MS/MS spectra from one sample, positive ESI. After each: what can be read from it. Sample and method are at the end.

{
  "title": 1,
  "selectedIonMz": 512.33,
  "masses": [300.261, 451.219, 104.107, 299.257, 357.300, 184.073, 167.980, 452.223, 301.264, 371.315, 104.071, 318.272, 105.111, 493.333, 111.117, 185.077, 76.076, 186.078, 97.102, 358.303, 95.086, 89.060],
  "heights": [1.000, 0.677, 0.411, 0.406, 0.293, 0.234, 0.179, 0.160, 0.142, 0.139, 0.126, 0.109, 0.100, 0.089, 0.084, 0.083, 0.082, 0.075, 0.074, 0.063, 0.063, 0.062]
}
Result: Fragments with one fitting formula: 111.117 C8H15+, 104.107 C5H14NO+, 104.071 C4H10NO2+, 97.102 C7H13+, 95.086 C7H11+, 89.060 C4H9O2+, 76.076 C3H10NO+. Often a marker: 104.107 (choline); isomers are possible. RT 16.7 min.

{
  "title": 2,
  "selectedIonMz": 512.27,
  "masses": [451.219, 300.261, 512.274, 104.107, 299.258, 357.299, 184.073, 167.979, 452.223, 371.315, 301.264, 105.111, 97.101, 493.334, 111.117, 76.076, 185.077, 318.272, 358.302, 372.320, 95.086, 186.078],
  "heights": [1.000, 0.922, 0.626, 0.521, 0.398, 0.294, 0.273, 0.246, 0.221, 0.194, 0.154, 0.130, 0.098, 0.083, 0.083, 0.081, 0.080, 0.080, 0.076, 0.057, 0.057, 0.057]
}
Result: Fragments with one fitting formula: 111.117 C8H15+, 104.107 C5H14NO+, 97.101 C7H13+, 95.086 C7H11+, 76.076 C3H10NO+. Often a marker: 104.107 (choline); isomers are possible. RT 16.7 min.

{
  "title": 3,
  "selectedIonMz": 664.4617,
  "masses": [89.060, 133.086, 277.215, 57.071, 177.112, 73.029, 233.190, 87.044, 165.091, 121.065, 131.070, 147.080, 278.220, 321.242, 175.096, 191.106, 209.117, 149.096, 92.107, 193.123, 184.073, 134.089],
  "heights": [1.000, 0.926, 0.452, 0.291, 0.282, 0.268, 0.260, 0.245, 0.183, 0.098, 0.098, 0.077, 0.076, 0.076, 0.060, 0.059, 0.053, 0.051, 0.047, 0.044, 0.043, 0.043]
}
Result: Fragments with one fitting formula: 89.060 C4H9O2+, 87.044 C4H7O2+, 73.029 C3H5O2+, 57.071 C4H9+. Often a marker: 89.060 (polyethylene glycol unit); isomers are possible. RT 16.8 min.

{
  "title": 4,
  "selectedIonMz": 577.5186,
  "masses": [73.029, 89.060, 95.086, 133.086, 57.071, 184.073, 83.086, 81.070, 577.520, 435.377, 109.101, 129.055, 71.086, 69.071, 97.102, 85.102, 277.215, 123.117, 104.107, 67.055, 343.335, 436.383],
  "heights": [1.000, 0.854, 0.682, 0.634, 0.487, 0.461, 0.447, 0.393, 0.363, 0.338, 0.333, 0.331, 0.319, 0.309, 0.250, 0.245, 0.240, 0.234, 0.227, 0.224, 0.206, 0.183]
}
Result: Fragments with one fitting formula: 129.055 C6H9O3+, 123.117 C9H15+, 109.101 C8H13+, 104.107 C5H14NO+, 97.102 C7H13+, 95.086 C7H11+, 89.060 C4H9O2+, 85.102 C6H13+, 83.086 C6H11+, 81.070 C6H9+, 73.029 C3H5O2+, 71.086 C5H11+, 69.071 C5H9+, 67.055 C5H7+, 57.071 C4H9+. Often a marker: 104.107 (choline), 89.060 (polyethylene glycol unit); isomers are possible. RT 16.9 min.

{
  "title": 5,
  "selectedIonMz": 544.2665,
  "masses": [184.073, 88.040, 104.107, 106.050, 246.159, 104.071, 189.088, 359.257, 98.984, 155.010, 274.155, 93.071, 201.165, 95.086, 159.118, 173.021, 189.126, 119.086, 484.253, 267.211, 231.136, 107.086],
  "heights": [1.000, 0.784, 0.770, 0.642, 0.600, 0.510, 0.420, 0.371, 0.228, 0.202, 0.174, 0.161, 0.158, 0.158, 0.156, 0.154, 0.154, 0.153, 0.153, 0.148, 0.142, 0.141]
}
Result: Fragments with one fitting formula: 159.118 C12H15+, 119.086 C9H11+, 107.086 C8H11+, 106.050 C3H8NO3+, 104.107 C5H14NO+, 104.071 C4H10NO2+, 95.086 C7H11+, 93.071 C7H9+, 88.040 C3H6NO2+. Often a marker: 104.107 (choline); isomers are possible. RT 16.9 min.

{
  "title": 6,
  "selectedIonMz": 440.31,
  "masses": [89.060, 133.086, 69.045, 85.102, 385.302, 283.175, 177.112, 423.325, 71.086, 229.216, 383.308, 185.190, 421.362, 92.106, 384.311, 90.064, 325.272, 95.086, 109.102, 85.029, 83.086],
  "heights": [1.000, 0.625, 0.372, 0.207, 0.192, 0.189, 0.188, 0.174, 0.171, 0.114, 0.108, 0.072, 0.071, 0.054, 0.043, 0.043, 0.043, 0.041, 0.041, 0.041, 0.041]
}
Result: Fragments with one fitting formula: 89.060 C4H9O2+, 85.102 C6H13+, 71.086 C5H11+, 69.045 C3H5N2+. Often a marker: 89.060 (polyethylene glycol unit); isomers are possible. RT 17.0 min.

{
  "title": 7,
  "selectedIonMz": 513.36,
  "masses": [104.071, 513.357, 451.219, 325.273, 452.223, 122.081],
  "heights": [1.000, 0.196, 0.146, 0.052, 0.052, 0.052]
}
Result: Fragments with one fitting formula: 122.081 C4H12NO3+, 104.071 C4H10NO2+. RT 17.0 min.

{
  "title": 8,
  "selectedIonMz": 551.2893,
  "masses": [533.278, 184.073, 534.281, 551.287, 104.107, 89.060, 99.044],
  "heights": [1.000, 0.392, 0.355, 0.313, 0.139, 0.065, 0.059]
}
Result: Fragments with one fitting formula: 104.107 C5H14NO+, 99.044 C5H7O2+, 89.060 C4H9O2+. RT 17.0 min.

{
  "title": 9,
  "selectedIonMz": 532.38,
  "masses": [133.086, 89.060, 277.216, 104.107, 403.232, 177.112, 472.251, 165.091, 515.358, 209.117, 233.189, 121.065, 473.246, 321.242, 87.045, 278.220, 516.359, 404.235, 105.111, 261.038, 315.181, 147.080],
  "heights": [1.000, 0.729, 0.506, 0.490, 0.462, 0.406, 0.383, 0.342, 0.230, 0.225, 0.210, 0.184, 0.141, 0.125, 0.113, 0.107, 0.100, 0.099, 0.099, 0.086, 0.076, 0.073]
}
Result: Fragments with one fitting formula: 104.107 C5H14NO+, 89.060 C4H9O2+, 87.045 C4H7O2+. Often a marker: 104.107 (choline), 89.060 (polyethylene glycol unit); isomers are possible. RT 17.0 min.

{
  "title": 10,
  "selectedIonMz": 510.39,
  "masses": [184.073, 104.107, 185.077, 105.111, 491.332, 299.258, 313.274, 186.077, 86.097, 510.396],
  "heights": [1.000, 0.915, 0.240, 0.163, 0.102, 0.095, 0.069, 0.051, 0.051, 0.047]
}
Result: Fragments with one fitting formula: 104.107 C5H14NO+, 86.097 C5H12N+. Often a marker: 104.107 (choline); isomers are possible. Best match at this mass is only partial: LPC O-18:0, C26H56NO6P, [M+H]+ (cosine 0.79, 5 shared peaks). RT 17.0 min.

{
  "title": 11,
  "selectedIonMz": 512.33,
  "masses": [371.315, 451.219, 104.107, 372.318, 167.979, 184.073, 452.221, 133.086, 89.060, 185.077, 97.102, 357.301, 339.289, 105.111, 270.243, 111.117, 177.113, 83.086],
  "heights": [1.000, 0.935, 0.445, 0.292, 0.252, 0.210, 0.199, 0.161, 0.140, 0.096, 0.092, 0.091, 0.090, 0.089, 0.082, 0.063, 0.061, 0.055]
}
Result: Fragments with one fitting formula: 133.086 C6H13O3+, 111.117 C8H15+, 104.107 C5H14NO+, 97.102 C7H13+, 89.060 C4H9O2+, 83.086 C6H11+. Often a marker: 133.086 (polyethylene glycol unit), 104.107 (choline); isomers are possible. RT 17.1 min.

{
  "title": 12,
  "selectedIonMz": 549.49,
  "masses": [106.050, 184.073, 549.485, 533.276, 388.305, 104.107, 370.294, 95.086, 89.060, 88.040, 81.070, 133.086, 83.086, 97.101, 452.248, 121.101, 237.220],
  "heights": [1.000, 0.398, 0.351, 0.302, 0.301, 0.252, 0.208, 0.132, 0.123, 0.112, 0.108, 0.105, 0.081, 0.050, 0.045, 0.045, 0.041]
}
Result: Fragments with one fitting formula: 106.050 C3H8NO3+, 104.107 C5H14NO+, 97.101 C7H13+, 95.086 C7H11+, 89.060 C4H9O2+, 88.040 C3H6NO2+, 83.086 C6H11+, 81.070 C6H9+. Often a marker: 104.107 (choline); isomers are possible. RT 17.1 min.

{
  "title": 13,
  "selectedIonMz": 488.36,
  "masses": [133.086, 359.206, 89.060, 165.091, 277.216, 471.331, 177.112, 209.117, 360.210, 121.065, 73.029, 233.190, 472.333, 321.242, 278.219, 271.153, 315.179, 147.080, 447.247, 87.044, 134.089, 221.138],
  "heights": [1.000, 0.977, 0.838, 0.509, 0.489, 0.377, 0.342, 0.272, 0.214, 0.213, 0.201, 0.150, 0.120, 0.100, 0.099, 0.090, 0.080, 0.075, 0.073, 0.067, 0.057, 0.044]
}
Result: Fragments with one fitting formula: 121.065 C8H9O+, 89.060 C4H9O2+, 87.044 C4H7O2+, 73.029 C3H5O2+. Often a marker: 89.060 (polyethylene glycol unit); isomers are possible. RT 17.1 min.

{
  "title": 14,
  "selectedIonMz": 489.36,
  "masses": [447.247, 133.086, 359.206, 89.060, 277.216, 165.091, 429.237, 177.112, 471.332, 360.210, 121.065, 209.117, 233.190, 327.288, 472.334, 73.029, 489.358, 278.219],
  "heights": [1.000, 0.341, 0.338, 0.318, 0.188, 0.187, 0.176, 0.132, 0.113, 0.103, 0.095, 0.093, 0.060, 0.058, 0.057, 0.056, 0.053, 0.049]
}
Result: Best ion formula, uncertain: C26H50NO7+. What was isolated is the M+1 isotope of that ion. RT 17.1 min.

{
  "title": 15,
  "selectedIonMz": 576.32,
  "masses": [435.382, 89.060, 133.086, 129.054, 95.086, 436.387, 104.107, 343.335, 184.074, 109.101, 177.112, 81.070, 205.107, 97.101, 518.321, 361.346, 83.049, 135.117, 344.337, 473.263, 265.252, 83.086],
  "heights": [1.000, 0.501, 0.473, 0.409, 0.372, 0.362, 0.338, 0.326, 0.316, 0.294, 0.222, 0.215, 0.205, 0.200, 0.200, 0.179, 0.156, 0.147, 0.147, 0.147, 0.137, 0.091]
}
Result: Fragments with one fitting formula: 109.101 C8H13+, 104.107 C5H14NO+, 97.101 C7H13+, 95.086 C7H11+, 89.060 C4H9O2+, 83.086 C6H11+, 83.049 C5H7O+, 81.070 C6H9+. Often a marker: 104.107 (choline), 89.060 (polyethylene glycol unit); isomers are possible. RT 17.1 min.

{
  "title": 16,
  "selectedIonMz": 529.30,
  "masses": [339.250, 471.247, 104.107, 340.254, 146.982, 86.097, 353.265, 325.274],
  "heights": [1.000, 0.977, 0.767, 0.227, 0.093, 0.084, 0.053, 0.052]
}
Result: Fragments with one fitting formula: 104.107 C5H14NO+, 86.097 C5H12N+. Often a marker: 104.107 (choline); isomers are possible. RT 17.1 min.

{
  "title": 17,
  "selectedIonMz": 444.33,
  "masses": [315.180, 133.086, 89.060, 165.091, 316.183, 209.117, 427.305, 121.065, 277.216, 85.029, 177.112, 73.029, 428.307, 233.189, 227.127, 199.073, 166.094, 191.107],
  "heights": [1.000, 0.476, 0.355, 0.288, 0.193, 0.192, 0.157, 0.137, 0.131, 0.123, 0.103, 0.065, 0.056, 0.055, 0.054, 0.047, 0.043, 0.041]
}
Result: Fragments with one fitting formula: 121.065 C8H9O+, 89.060 C4H9O2+, 85.029 C4H5O2+, 73.029 C3H5O2+. Often a marker: 89.060 (polyethylene glycol unit); isomers are possible. RT 17.2 min.

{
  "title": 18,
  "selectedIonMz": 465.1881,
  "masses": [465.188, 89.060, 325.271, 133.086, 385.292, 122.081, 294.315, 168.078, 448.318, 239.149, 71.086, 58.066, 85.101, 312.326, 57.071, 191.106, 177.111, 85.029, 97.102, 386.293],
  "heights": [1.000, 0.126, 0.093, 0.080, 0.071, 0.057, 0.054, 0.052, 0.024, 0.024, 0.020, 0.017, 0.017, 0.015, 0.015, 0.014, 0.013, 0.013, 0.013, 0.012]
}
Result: Fragments with one fitting formula: 97.102 C7H13+, 89.060 C4H9O2+, 85.101 C6H13+, 85.029 C4H5O2+, 71.086 C5H11+, 58.066 C3H8N+, 57.071 C4H9+. Often a marker: 89.060 (polyethylene glycol unit); isomers are possible. RT 17.2 min.

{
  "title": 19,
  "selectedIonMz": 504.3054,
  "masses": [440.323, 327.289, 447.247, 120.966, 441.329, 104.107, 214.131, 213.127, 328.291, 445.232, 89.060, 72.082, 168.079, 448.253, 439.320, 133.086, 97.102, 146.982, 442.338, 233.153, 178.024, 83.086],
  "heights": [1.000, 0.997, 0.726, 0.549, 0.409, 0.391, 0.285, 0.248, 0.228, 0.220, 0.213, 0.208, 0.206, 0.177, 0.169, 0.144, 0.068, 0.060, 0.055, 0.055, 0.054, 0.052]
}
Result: Fragments with one fitting formula: 133.086 C6H13O3+, 104.107 C5H14NO+, 97.102 C7H13+, 89.060 C4H9O2+, 83.086 C6H11+, 72.082 C4H10N+. Often a marker: 104.107 (choline), 89.060 (polyethylene glycol unit); isomers are possible. RT 17.3 min.

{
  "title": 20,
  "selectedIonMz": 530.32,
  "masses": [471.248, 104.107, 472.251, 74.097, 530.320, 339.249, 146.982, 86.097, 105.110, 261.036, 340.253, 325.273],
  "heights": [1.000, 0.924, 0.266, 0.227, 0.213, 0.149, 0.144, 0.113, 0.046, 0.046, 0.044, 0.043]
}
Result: Fragments with one fitting formula: 104.107 C5H14NO+, 86.097 C5H12N+, 74.097 C4H12N+. Often a marker: 104.107 (choline); isomers are possible. RT 17.3 min.

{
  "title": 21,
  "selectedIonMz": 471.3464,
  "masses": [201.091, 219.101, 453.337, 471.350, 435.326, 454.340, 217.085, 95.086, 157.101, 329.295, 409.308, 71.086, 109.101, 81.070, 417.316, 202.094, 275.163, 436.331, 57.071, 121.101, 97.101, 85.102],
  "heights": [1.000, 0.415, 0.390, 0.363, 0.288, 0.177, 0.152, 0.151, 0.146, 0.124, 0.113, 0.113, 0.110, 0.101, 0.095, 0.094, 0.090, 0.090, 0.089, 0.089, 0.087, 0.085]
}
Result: Fragments with one fitting formula: 121.101 C9H13+, 109.101 C8H13+, 97.101 C7H13+, 95.086 C7H11+, 85.102 C6H13+, 81.070 C6H9+, 71.086 C5H11+, 57.071 C4H9+. RT 17.3 min.

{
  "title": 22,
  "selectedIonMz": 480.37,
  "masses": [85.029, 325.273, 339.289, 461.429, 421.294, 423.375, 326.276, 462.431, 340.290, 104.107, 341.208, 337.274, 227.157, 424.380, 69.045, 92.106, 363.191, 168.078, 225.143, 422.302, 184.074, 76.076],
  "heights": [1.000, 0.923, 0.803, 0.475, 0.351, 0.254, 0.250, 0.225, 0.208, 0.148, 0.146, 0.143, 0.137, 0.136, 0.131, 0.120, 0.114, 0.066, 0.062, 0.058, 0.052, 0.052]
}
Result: Fragments with one fitting formula: 104.107 C5H14NO+, 85.029 C4H5O2+, 76.076 C3H10NO+, 69.045 C3H5N2+. RT 17.4 min.

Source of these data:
Sample origin: Theonella swinhoei
Mass spectrometer: Q Exactive
Preparation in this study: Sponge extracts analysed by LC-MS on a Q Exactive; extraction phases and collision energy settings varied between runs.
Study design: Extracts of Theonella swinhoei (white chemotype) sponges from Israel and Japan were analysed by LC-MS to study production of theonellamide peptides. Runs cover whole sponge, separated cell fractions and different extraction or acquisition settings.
Title: Theonella swinhoei (white chemotype)
Repository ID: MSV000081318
